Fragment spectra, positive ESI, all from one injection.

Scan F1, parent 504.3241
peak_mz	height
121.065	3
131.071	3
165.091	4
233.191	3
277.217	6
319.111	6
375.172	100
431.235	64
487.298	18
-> Tentative composition C29H47NO4P+. RT 354 s.
Chance of each structure for C29H43O4P [M+NH4]+: CC(C)(C)c1cc2c(c(C(C)(C)C)c1)OP(=O)(O)Oc1c(cc(C(C)(C)C)cc1C(C)(C)C)C2 (0.47); other (0.53)
Peaks: 487.298 = C29H44O4P+ loss of NH3; 431.235 = C25H36O4P+ loss of C4H11N; 375.172 = C21H28O4P+; 319.111 = C17H20O4P+

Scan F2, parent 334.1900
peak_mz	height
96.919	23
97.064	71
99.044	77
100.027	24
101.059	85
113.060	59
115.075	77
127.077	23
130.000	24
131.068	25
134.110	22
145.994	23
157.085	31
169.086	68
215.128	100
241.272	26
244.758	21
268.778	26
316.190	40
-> By mass alone: 115.075 C6H11O2+, 113.060 C6H9O2+. RT 430 s.

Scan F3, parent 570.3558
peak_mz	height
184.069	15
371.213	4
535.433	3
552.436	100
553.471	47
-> Ion formula C30H53NO7P+; adduct and structure open. This scan alone may not settle the call. Some main peaks are unassigned, so the spectrum may be mixed. RT 441 s.

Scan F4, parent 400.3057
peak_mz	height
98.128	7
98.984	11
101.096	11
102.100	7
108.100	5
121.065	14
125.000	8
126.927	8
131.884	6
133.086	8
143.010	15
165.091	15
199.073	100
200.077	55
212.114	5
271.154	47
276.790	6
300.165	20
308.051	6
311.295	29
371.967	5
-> Ion formula C22H42NO5+; adduct and structure open. Some main peaks are unassigned, so the spectrum may be mixed. RT 375 s.

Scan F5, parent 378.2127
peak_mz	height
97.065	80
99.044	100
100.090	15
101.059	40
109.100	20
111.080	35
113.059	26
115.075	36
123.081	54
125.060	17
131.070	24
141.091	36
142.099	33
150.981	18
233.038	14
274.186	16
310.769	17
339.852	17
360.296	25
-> Formula candidates: C17H32NO8+, score 0.47. By mass alone: 125.060 C7H9O2+, 123.081 C8H11O+, 115.075 C6H11O2+, 111.080 C7H11O+. RT 380 s.

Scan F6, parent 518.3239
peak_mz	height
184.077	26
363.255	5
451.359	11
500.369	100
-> Ion formula C26H49NO7P+; adduct and structure open. This scan alone may not settle the call. Some main peaks are unassigned, so the spectrum may be mixed. RT 368 s.

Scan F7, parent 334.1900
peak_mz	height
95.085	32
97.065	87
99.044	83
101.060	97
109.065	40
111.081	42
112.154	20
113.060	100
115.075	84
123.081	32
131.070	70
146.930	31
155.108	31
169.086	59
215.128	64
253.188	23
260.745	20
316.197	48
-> By mass alone: 131.070 C6H11O3+, 123.081 C8H11O+, 115.075 C6H11O2+, 113.060 C6H9O2+, 111.081 C7H11O+, 109.065 C7H9O+, 101.060 C5H9O2+, 99.044 C5H7O2+, 97.065 C6H9O+, 95.085 C7H11+. RT 382 s.

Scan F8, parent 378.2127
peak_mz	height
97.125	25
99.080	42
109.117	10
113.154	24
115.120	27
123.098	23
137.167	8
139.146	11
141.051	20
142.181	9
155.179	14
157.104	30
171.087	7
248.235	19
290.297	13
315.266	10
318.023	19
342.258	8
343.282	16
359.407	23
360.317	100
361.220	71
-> By mass alone: 171.087 C6H11N4O2+, 155.179 C11H23+. RT 380 s.

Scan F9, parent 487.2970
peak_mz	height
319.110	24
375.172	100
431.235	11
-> [M+H]+ of C29H43O4P; best candidate, uncertain: CC(C)(C)c1cc2c(c(C(C)(C)C)c1)OP(=O)(O)Oc1c(cc(C(C)(C)C)cc1C(C)(C)C)C2. RT 351 s.
Chance of each structure for C29H43O4P [M+H]+: CC(C)(C)c1cc2c(c(C(C)(C)C)c1)OP(=O)(O)Oc1c(cc(C(C)(C)C)cc1C(C)(C)C)C2 (0.54); CC(C)(C)c1ccc2c(C(C)(C)C)c1Cc1c(C(C)(C)C)ccc(c1C(C)(C)C)OP(=O)(O)O2 (0.04); COP1(=O)Oc2c(cc(C(C)(C)C)cc2C(C)(C)C)-c2cc(C(C)(C)C)cc(C(C)(C)C)c2O1 (0.04); CC(C)(C)c1cc2c(c(C(C)(C)C)c1)Cc1c(cc(C(C)(C)C)cc1C(C)(C)C)OP(=O)(O)O2 (0.04); other (0.34)
Peaks: 431.235 = C25H36O4P+ loss of C4H8; 375.172 = C21H28O4P+; 319.110 = C17H20O4P+

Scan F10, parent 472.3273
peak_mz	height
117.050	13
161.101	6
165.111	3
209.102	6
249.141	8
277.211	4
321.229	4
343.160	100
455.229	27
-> Ion formula C25H46NO7+; adduct and structure open. This scan alone may not settle the call. RT 392 s.

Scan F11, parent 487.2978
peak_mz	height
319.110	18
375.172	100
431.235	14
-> [M+H]+ of C29H43O4P; best candidate, uncertain: CC(C)(C)c1cc2c(c(C(C)(C)C)c1)OP(=O)(O)Oc1c(cc(C(C)(C)C)cc1C(C)(C)C)C2. Class: Organic phosphoric acids and derivatives. RT 341 s.
Chance of each structure for C29H43O4P [M+H]+: CC(C)(C)c1cc2c(c(C(C)(C)C)c1)OP(=O)(O)Oc1c(cc(C(C)(C)C)cc1C(C)(C)C)C2 (0.54); CC(C)(C)c1ccc2c(C(C)(C)C)c1Cc1c(C(C)(C)C)ccc(c1C(C)(C)C)OP(=O)(O)O2 (0.04); COP1(=O)Oc2c(cc(C(C)(C)C)cc2C(C)(C)C)-c2cc(C(C)(C)C)cc(C(C)(C)C)c2O1 (0.04); CC(C)(C)c1cc2c(c(C(C)(C)C)c1)Cc1c(cc(C(C)(C)C)cc1C(C)(C)C)OP(=O)(O)O2 (0.04); other (0.34)
Peaks: 431.235 = C25H36O4P+ loss of C4H8; 375.172 = C21H28O4P+; 319.110 = C17H20O4P+

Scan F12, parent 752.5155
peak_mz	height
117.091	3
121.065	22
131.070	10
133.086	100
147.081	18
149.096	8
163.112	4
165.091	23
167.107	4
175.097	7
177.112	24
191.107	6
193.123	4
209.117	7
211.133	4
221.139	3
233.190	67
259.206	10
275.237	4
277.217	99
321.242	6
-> [M+NH4]+ of C38H70O13; a weak lead is CC(C)(C)CC(C)(C)c1ccc(OCCOCCOCCOCCOCCOCCOCCOCCOCCOCCOCCOCCO)cc1 or something close to it. RT 341 s.
Chance of each structure for C38H70O13 [M+NH4]+: CC(C)(C)CC(C)(C)c1ccc(OCCOCCOCCOCCOCCOCCOCCOCCOCCOCCOCCOCCO)cc1 (0.42); CCCCCCCCc1ccc(OCCOCCOCCOCCOCCOCCOCCOCCOCCOCCOCCOCCO)cc1 (0.17); other (0.41)
Peaks: 321.242 = C20H33O3+; 277.217 = C18H29O2+; 275.237 = C19H31O+; 259.206 = C18H27O+; 233.190 = C16H25O+; 209.117 = C12H17O3+; 193.123 = C12H17O2+; 191.107 = C12H15O2+; 177.112 = C8H17O4+; 175.097 = C8H15O4+; 167.107 = C10H15O2+; 165.091 = C10H13O2+; 149.096 = C10H13O+; 147.081 = C10H11O+; 133.086 = C6H13O3+; 131.070 = C6H11O3+; 121.065 = C8H9O+

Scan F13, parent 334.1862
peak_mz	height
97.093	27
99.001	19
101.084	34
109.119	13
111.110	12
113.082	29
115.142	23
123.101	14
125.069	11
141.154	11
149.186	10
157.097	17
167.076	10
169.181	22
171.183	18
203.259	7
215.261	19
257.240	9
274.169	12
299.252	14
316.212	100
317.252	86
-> Ion formula C15H28NO7+; adduct and structure open. This scan alone may not settle the call. RT 394 s.

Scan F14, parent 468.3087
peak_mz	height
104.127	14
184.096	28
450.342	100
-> Ion formula C22H47NO7P+; adduct and structure open. This scan alone may not settle the call. Some main peaks are unassigned, so the spectrum may be mixed. RT 374 s.

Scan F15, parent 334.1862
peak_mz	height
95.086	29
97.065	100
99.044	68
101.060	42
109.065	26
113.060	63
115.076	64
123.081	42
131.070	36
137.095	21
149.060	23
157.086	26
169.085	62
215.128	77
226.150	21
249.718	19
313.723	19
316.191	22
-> Likely formula C15H24O7 ([M+NH4]+, ion C15H28NO7+). This scan alone may not settle the call. RT 394 s.
Peaks: 215.128 = C11H19O4+; 169.085 = C9H13O3+; 157.086 = C8H13O3+; 149.060 = C9H9O2+; 137.095 = C9H13O+; 131.070 = C6H11O3+; 123.081 = C8H11O+; 115.076 = C6H11O2+; 113.060 = C6H9O2+; 109.065 = C7H9O+; 101.060 = C5H9O2+; 99.044 = C5H7O2+; 97.065 = C6H9O+; 95.086 = C7H11+

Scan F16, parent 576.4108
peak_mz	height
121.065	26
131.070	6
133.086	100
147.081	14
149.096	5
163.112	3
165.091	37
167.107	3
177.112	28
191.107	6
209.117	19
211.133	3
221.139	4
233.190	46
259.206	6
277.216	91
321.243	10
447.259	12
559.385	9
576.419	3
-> [M+NH4]+ of C30H54O9; best candidate, uncertain: Anapoe-X-114, CC(C)(C)CC(C)(C)c1ccc(OCCOCCOCCOCCOCCOCCOCCOCCO)cc1. RT 362 s.
Chance of each structure for C30H54O9 [M+NH4]+: Anapoe-X-114, CC(C)(C)CC(C)(C)c1ccc(OCCOCCOCCOCCOCCOCCOCCOCCO)cc1 (0.61); other (0.39)
Peaks: 559.385 = C30H55O9+ loss of NH3; 447.259 = C22H39O9+; 277.216 = C18H29O2+; 259.206 = C18H27O+; 233.190 = C16H25O+; 221.139 = C10H21O5+; 209.117 = C12H17O3+; 191.107 = C12H15O2+; 177.112 = C8H17O4+; 165.091 = C10H13O2+; 149.096 = C10H13O+; 147.081 = C10H11O+; 133.086 = C6H13O3+; 131.070 = C6H11O3+; 121.065 = C8H9O+

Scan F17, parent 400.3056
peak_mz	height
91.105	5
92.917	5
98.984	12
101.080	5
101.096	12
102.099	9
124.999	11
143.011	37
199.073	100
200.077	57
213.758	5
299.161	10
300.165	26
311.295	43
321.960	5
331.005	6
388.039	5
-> Tentative composition C22H42NO5+. This scan alone may not settle the call. Some main peaks are unassigned, so the spectrum may be mixed. RT 385 s.

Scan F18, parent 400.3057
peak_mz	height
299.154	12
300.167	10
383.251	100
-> Tentative composition C22H42NO5+. This scan alone may not settle the call. Some main peaks are unassigned, so the spectrum may be mixed. RT 376 s.

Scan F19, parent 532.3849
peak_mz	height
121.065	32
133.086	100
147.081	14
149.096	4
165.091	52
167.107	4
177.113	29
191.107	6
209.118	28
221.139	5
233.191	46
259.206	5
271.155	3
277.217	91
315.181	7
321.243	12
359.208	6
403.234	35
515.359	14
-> Likely CC(C)(C)CC(C)(C)c1ccc(OCCOCCOCCOCCOCCOCCOCCO)cc1 (C28H50O8, [M+NH4]+). RT 355 s.
Chance of each structure for C28H50O8 [M+NH4]+: CC(C)(C)CC(C)(C)c1ccc(OCCOCCOCCOCCOCCOCCOCCO)cc1 (0.74); other (0.26)
Peaks: 515.359 = C28H51O8+ loss of NH3; 403.234 = C20H35O8+ from *c1ccc(OCCOCCOCCOCCOCCOCCOCCO)cc1; 359.208 = C18H31O7+; 315.181 = C16H27O6+; 277.217 = C18H29O2+ from *CCOCCOc1ccc(C(C)(C)CC(C)(C)C)cc1; 259.206 = C18H27O+; 233.191 = C16H25O+ from *CCOc1ccc(C(C)(C)CC(C)(C)C)cc1; 209.118 = C12H17O3+; 191.107 = C12H15O2+; 165.091 = C10H13O2+; 149.096 = C10H13O+; 147.081 = C10H11O+; 121.065 = C8H9O+

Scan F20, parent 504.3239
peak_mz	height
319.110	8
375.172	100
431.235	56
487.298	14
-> Tentative composition C29H47NO4P+. RT 365 s.
Chance of each structure for C29H43O4P [M+NH4]+: CC(C)(C)c1cc2c(c(C(C)(C)C)c1)OP(=O)(O)Oc1c(cc(C(C)(C)C)cc1C(C)(C)C)C2 (0.47); other (0.53)
Peaks: 487.298 = C29H44O4P+ loss of NH3; 431.235 = C25H36O4P+ loss of C4H11N; 375.172 = C21H28O4P+; 319.110 = C17H20O4P+

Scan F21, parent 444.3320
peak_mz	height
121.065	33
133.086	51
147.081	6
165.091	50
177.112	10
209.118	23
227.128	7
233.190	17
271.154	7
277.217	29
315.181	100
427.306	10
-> Likely CC(C)(C)CC(C)(C)c1ccc(OCCOCCOCCOCCOCCO)cc1 (C24H42O6, [M+NH4]+). RT 369 s.
Chance of each structure for C24H42O6 [M+NH4]+: CC(C)(C)CC(C)(C)c1ccc(OCCOCCOCCOCCOCCO)cc1 (0.71); CCCCCC(C)(C)c1ccc(OCCOCCOCCOCCOCCO)cc1 (0.04); other (0.25)
Peaks: 427.306 = C24H43O6+ loss of NH3; 315.181 = C16H27O6+ from *c1ccc(OCCOCCOCCOCCOCCO)cc1; 271.154 = C14H23O5+; 233.190 = C16H25O+ from *CCOc1ccc(C(C)(C)CC(C)(C)C)cc1; 227.128 = C12H19O4+; 209.118 = C12H17O3+; 165.091 = C10H13O2+; 147.081 = C10H11O+; 121.065 = C8H9O+

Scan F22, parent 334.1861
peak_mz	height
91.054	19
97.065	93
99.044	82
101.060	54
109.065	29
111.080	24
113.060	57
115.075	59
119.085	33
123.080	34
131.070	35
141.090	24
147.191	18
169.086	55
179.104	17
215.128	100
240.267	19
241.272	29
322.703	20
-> Likely formula C15H24O7 ([M+NH4]+, ion C15H28NO7+). This scan alone may not settle the call. RT 405 s.
Peaks: 215.128 = C11H19O4+; 169.086 = C9H13O3+; 141.090 = C8H13O2+; 131.070 = C6H11O3+; 123.080 = C8H11O+; 119.085 = C9H11+; 115.075 = C6H11O2+; 113.060 = C6H9O2+; 111.080 = C7H11O+; 109.065 = C7H9O+; 101.060 = C5H9O2+; 99.044 = C5H7O2+; 97.065 = C6H9O+; 91.054 = C7H7+

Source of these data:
Organism: Homo sapiens
MS platform: LTQ Velos ETD
Material: blood plasma
Method: LC-MS/MS lipidomics, positive mode
Data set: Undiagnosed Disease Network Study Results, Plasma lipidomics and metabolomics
